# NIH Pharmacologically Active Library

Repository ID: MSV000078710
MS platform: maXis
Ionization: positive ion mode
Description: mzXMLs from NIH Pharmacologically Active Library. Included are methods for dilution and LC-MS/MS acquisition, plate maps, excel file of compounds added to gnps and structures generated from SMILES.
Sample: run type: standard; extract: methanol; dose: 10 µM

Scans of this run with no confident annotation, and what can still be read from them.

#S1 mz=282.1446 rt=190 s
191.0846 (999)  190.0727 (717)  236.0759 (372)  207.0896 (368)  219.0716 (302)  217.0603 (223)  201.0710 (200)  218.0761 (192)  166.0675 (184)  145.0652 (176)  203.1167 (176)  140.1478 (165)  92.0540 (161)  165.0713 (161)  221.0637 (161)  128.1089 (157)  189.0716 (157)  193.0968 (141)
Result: Tentative composition C16H21NNaO2+. Another ion of the same compound would help confirm this. Some main peaks are unassigned, so the spectrum may be mixed.

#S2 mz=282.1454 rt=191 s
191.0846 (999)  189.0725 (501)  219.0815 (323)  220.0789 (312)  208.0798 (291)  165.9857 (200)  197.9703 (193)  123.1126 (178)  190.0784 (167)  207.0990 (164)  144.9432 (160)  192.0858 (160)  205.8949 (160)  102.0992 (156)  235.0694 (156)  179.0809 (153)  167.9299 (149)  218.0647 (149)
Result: Tentative composition C16H21NNaO2+. Another ion of the same compound would help confirm this. Some main peaks are unassigned, so the spectrum may be mixed.

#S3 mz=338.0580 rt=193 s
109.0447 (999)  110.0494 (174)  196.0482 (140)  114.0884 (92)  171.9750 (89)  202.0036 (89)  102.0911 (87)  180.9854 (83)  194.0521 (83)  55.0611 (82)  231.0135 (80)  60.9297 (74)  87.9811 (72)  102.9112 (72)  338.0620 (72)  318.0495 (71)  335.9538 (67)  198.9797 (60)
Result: [M+H]+ of C16H14Cl2FN3; a weak lead is Fc1cccc(CN(C2=NCCN2)c2c(Cl)cccc2Cl)c1 or something close to it. Confidence 0.58.
Annotated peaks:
109.0447 C7H6F+
198.9797 C8H5Cl2N2+
338.0620 C16H15Cl2FN3+ (precursor)
Candidates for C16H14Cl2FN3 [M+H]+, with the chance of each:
Fc1ccc(CN(C2=NCCN2)c2c(Cl)cccc2Cl)cc1 8%
Fc1cccc(CN(C2=NCCN2)c2c(Cl)cccc2Cl)c1 6%
something else 86%

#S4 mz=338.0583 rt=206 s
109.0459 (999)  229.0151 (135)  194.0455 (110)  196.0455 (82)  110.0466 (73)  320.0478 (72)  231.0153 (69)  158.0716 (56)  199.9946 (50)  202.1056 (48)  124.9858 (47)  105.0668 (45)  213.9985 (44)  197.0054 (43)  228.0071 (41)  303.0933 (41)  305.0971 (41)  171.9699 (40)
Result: Tentative composition C16H15Cl2FN3+. Confidence 0.58.
Annotated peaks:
109.0459 C7H6F+
194.0455 C9H9ClN3+
197.0054 C6H8Cl2FN2+
228.0071 C9H8Cl2N3+
231.0153 C11H10Cl2F+
Candidates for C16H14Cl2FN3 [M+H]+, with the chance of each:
Fc1ccc(CN(C2=NCCN2)c2c(Cl)cccc2Cl)cc1 14%
something else 86%

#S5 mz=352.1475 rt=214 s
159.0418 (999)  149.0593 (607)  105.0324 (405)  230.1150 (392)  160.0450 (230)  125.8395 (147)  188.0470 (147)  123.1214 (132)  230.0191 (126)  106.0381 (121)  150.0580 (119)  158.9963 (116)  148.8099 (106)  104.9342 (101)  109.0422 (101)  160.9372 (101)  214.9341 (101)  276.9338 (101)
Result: [M+Na]+ of C20H24ClNO; a weak lead is cloperastine, Clc1ccc(C(OCCN2CCCCC2)c2ccccc2)cc1 or something close to it. Another ion of the same compound would help confirm this. Confidence 0.58.
Annotated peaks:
109.0422 C4H10ClO+

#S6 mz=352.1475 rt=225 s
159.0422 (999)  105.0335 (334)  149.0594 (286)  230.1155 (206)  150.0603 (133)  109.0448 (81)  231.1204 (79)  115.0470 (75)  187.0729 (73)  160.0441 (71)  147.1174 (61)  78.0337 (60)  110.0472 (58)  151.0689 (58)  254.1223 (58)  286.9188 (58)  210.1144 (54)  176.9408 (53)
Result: [M+Na]+ of C20H24ClNO; probably cloperastine, Clc1ccc(C(OCCN2CCCCC2)c2ccccc2)cc1 or a near isomer. Another ion of the same compound would help confirm this. Confidence 0.76.
Annotated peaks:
78.0337 C5H4N+
105.0335 C7H5O+
147.1174 C11H15+

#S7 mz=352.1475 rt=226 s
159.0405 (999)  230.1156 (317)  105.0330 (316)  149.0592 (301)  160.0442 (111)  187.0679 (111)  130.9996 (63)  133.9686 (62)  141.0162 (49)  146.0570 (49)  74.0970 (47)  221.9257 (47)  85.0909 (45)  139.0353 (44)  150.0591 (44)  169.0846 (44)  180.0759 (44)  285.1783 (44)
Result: Tentative composition C20H24ClNNaO+. Another ion of the same compound would help confirm this. Confidence 0.53.
Annotated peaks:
74.0970 C4H12N+
105.0330 C7H5O+
146.0570 C7H9NNaO+
180.0759 C11H11NNa+

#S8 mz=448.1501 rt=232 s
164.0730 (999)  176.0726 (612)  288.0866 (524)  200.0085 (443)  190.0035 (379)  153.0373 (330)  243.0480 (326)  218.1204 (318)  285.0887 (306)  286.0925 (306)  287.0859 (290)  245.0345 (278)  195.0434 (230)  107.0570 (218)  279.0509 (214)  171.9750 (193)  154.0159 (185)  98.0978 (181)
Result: Tentative composition C23H28Cl2N3O2+. Confidence 0.55.
Annotated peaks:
98.0978 C6H12N+
154.0159 C6H5ClN3+
190.0035 C10H5ClNO+
285.0887 C14H19Cl2N2+
288.0866 C15H15ClN3O+

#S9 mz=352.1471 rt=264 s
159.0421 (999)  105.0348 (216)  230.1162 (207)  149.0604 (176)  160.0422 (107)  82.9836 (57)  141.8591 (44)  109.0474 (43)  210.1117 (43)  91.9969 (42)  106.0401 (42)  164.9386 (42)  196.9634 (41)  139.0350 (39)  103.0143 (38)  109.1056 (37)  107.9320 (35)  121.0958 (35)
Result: Tentatively cloperastine, Clc1ccc(C(OCCN2CCCCC2)c2ccccc2)cc1 (C20H24ClNO, [M+Na]+). Likely class: Benzene and substituted derivatives. Another ion of the same compound would help confirm this. Confidence 0.51.
Annotated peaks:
105.0348 C7H5O+

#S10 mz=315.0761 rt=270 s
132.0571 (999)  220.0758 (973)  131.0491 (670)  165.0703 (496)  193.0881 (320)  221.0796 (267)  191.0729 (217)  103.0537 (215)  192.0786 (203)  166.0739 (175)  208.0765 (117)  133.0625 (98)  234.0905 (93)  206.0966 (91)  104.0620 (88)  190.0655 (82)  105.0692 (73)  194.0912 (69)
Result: [M+H]+ of C16H14N2O3S, probably Valdecoxib, Cc1onc(-c2ccccc2)c1-c1ccc(S(N)(=O)=O)cc1. Confidence 0.86.
Annotated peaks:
103.0537 C8H7+
105.0692 C8H9+
131.0491 C9H7O+
190.0655 C14H8N+
192.0786 C14H10N+
206.0966 C15H12N+
234.0905 C16H12NO+ from *c1ccc(-c2c(-c3ccccc3)noc2C)cc1
Candidates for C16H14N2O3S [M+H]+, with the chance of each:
Valdecoxib, Cc1onc(-c2ccccc2)c1-c1ccc(S(N)(=O)=O)cc1 86%
something else 14%

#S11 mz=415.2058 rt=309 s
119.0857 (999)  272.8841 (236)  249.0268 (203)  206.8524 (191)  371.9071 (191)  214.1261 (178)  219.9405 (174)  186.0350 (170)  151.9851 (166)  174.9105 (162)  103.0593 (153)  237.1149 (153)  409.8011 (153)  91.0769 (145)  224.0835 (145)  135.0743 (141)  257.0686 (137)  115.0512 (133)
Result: Tentative composition C22H32NaO6+. A better scan would help confirm this. Some main peaks are unassigned, so the spectrum may be mixed.

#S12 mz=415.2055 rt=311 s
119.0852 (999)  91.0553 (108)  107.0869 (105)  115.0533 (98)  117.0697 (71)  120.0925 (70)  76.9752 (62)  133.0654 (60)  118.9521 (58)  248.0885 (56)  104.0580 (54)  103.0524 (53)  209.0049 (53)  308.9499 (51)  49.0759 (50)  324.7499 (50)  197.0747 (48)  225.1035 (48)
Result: Tentative composition C22H32NaO6+. Confidence 0.66.
Annotated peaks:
91.0553 C7H7+
107.0869 C8H11+
117.0697 C9H9+
119.0852 C9H11+
133.0654 C9H9O+
209.0049 C7H6NaO6+

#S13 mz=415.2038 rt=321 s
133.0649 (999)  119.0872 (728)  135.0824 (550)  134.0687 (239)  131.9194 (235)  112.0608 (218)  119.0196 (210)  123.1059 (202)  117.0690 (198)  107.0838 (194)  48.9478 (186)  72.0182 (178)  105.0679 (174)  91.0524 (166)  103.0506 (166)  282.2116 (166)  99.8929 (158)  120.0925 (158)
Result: Tentative composition C26H27N2O3+. A better scan would help confirm this. Some main peaks are unassigned, so the spectrum may be mixed.

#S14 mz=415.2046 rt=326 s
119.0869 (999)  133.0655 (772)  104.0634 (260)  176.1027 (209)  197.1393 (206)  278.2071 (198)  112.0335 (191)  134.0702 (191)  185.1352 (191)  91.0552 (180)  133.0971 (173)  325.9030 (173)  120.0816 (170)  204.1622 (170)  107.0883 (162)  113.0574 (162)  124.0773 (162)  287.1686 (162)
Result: Tentative composition C26H27N2O3+. A better scan would help confirm this. Confidence 0.75.
Annotated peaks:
91.0552 C7H7+
119.0869 C9H11+
120.0816 C8H10N+
133.0655 C9H9O+
133.0971 C5H13N2O2+

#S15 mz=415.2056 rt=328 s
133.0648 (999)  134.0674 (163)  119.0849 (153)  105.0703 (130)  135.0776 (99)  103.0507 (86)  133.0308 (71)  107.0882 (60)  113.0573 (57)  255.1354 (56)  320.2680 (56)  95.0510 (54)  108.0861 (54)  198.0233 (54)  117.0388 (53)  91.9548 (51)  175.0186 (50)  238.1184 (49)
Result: Tentative composition C22H32NaO6+. A better scan would help confirm this. Confidence 0.72.
Annotated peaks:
105.0703 C8H9+
113.0573 C4H10NaO2+
119.0849 C9H11+
133.0648 C9H9O+
135.0776 C7H12NaO+
Candidates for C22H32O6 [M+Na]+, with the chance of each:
CC(=O)OCC(=CC(=O)O)CCC1C(C=O)=CC(O)C2C(C)(C)CCCC12C 21%
something else 79%

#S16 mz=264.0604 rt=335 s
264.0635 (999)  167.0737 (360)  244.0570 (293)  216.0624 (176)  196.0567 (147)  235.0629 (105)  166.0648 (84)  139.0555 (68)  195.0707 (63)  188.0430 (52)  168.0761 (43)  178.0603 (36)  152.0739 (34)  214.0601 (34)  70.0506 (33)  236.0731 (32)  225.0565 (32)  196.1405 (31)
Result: Tentative composition C14H9F3NO+. Confidence 0.87.
Annotated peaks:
244.0570 C14H8F2NO+
264.0635 C14H9F3NO+ (precursor)
Candidates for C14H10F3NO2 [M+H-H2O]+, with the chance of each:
Flufenamic acid, O=C(O)c1ccccc1Nc1cccc(C(F)(F)F)c1 30%
something else 70%

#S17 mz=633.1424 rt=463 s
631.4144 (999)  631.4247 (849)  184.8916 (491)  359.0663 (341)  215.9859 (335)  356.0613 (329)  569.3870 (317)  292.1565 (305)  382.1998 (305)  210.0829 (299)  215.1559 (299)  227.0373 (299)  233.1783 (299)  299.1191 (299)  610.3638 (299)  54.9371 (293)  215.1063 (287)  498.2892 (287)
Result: Tentative composition C27H30NaO16+. Another ion of the same compound would help confirm this. Some main peaks are unassigned, so the spectrum may be mixed.

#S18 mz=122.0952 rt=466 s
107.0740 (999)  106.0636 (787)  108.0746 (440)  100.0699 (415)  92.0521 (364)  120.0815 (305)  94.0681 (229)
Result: Tentatively N,N-Dimethylaniline, CN(C)c1ccccc1 (C8H11N, [M+H]+). Likely class: Pyridines and derivatives. Confidence 0.57.
Annotated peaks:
106.0636 C7H8N+
Candidates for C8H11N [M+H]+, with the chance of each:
N,N-Dimethylaniline, CN(C)c1ccccc1 57%
2,4,6-Trimethylpyridine, Cc1cc(C)nc(C)c1 5%
something else 38%

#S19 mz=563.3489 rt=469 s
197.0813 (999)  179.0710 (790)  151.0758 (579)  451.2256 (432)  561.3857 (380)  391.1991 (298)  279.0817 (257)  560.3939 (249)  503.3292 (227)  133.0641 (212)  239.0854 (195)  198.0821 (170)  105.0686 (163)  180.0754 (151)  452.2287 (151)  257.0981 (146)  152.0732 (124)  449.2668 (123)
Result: Tentative composition C30H52NaO8+. Confidence 0.63.
Annotated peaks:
133.0641 C9H9O+
151.0758 C9H11O2+
179.0710 C10H11O3+
197.0813 C10H13O4+
451.2256 C22H36NaO8+
503.3292 C28H48NaO6+

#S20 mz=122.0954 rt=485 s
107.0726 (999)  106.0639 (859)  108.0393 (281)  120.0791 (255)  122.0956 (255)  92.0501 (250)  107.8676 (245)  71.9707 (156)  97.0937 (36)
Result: Tentatively N,N-Dimethylaniline, CN(C)c1ccccc1 (C8H11N, [M+H]+). Likely class: Pyridines and derivatives. Confidence 0.56.
Annotated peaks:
92.0501 C6H6N+
106.0639 C7H8N+
122.0956 C8H12N+ (precursor)
Candidates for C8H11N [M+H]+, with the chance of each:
N,N-Dimethylaniline, CN(C)c1ccccc1 56%
2,4,6-Trimethylpyridine, Cc1cc(C)nc(C)c1 5%
something else 39%

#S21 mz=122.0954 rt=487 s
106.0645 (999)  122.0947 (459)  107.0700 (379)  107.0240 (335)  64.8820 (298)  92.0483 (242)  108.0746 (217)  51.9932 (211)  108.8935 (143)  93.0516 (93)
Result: Tentatively N,N-Dimethylaniline, CN(C)c1ccccc1 (C8H11N, [M+H]+).

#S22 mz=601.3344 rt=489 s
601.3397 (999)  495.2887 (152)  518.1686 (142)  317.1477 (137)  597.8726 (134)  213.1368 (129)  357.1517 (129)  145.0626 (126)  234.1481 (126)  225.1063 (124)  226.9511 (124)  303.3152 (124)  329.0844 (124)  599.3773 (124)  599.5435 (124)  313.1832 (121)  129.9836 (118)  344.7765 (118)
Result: Tentative composition C30H45N6O7+. This spectrum alone may not be enough to confirm it. Confidence 0.59.
Annotated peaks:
213.1368 C14H17N2+
234.1481 C14H20NO2+
601.3397 C30H45N6O7+ (precursor)

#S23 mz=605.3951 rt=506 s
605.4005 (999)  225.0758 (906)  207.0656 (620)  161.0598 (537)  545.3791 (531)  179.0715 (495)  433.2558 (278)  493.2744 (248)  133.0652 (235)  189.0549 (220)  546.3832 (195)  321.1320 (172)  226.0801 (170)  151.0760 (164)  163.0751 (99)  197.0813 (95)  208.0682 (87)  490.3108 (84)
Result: Tentative composition C33H58NaO8+. Confidence 0.67.
Annotated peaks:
133.0652 C9H9O+
151.0760 C9H11O2+
161.0598 C10H9O2+
163.0751 C10H11O2+
179.0715 C10H11O3+
189.0549 C11H9O3+
197.0813 C10H13O4+
207.0656 C11H11O4+
225.0758 C11H13O5+
433.2558 C23H38NaO6+
493.2744 C25H42NaO8+
545.3791 C31H54NaO6+
605.4005 C33H58NaO8+ (precursor)

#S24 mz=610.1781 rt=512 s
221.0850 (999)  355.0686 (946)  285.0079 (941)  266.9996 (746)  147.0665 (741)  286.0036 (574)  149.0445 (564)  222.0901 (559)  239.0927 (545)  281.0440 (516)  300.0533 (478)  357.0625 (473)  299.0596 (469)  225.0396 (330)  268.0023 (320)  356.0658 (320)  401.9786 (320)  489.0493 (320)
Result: Tentative composition C27H32NO15+. Confidence 0.60.
Annotated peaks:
147.0665 C6H11O4+
149.0445 C5H9O5+
222.0901 C15H12NO+
225.0396 C10H9O6+
239.0927 C12H15O5+
266.9996 C7H7O11+
281.0440 C16H9O5+
285.0079 C7H9O12+
286.0036 C6H8NO12+
299.0596 C9H15O11+
300.0533 C8H14NO11+
356.0658 C7H18NO15+

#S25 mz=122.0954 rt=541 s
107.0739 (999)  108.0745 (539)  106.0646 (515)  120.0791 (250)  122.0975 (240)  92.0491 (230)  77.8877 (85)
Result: Tentatively N,N-Dimethylaniline, CN(C)c1ccccc1 (C8H11N, [M+H]+). Likely class: Pyridines and derivatives. Confidence 0.58.
Annotated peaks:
92.0491 C6H6N+
106.0646 C7H8N+
122.0975 C8H12N+ (precursor)
Candidates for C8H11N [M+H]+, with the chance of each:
N,N-Dimethylaniline, CN(C)c1ccccc1 58%
2,4,6-Trimethylpyridine, Cc1cc(C)nc(C)c1 5%
something else 37%
